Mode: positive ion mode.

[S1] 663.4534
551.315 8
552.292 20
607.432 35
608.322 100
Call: Composition C42H64O4P+; not identified further. A better scan would help confirm this. Much of the strong signal is not assigned to this ion. tR 21.0 min.

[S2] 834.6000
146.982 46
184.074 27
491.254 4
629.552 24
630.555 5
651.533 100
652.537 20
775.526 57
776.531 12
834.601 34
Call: Best ion formula, uncertain: C46H86NNaO8P+. Likely class: Glycerophospholipids. tR 21.3 min.
Peak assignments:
- 834.601 C46H86NNaO8P+ precursor
- 775.526 C43H77NaO8P+ (loss of C3H9N)
- 629.552 C41H73O4+
- 146.982 C2H5NaO4P+

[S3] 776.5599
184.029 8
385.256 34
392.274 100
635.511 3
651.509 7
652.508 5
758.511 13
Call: Best ion formula, uncertain: C45H79NO7P+. A better scan would help confirm this. tR 21.5 min.

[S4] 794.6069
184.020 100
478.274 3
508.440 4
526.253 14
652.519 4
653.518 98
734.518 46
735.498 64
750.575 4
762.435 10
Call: Best ion formula, uncertain: C46H85NO7P+. A better scan would help confirm this. Much of the strong signal is not assigned to this ion. tR 21.6 min.

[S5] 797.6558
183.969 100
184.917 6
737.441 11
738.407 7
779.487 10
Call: Best ion formula, uncertain: C46H90N2O6P+. A better scan would help confirm this. Much of the strong signal is not assigned to this ion. tR 21.6 min.

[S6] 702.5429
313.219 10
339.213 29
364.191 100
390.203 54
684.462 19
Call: Composition C39H77NO7P+; not identified further. A better scan would help confirm this. tR 21.8 min.

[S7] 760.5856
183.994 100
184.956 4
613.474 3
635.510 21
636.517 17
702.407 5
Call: Probably PC 34:1, C42H82NO8P, as [M+H]+. A better scan would help confirm this. tR 21.8 min.

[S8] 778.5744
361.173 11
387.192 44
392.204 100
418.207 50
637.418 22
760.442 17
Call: Composition C45H81NO7P+; not identified further. A better scan would help confirm this. tR 21.9 min.

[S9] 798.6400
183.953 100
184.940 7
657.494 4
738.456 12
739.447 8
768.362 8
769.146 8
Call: Best ion formula, uncertain: C46H89NO7P+. A better scan would help confirm this. Much of the strong signal is not assigned to this ion. tR 22.0 min.

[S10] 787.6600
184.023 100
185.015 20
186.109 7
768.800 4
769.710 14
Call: Best ion formula, uncertain: C45H90N2O6P+. The selected precursor is its M+2 isotope peak. tR 22.0 min.

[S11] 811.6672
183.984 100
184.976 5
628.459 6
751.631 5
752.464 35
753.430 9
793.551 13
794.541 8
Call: Best ion formula, uncertain: C47H92N2O6P+. A better scan would help confirm this. Much of the strong signal is not assigned to this ion. tR 22.1 min.

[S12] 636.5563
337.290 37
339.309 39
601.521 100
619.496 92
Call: Ion C39H74NO5+, likely [M+NH4]+ of C39H70O5; structure open. tR 22.3 min.
Peak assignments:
- 601.521 C39H69O4+ (loss of H2O + NH3)
- 337.290 C25H37+

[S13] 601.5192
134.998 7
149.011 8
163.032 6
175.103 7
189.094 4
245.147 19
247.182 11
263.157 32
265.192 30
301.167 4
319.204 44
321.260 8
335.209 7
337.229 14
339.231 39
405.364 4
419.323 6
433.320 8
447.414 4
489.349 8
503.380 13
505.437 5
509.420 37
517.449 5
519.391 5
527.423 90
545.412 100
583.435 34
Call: Best ion formula, uncertain: C39H69O4+. A better scan would help confirm this. Much of the strong signal is not assigned to this ion. tR 22.4 min.

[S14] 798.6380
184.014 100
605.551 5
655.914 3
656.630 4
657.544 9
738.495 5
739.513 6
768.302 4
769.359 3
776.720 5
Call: Best ion formula, uncertain: C46H89NO7P+. A better scan would help confirm this. tR 22.4 min.
Peak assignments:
- 605.551 C39H73O4+

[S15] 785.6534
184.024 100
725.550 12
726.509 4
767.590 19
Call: Best ion formula, uncertain: C45H90N2O6P+. tR 22.6 min.

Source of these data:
Organism or sample type: Homo sapiens
Mass spectrometer: LTQ Velos ETD
This injection: material: blood plasma; method: LC-MS/MS lipidomics positive mode; clinical group: undiagnosed disease network participant (proband or relative)
Data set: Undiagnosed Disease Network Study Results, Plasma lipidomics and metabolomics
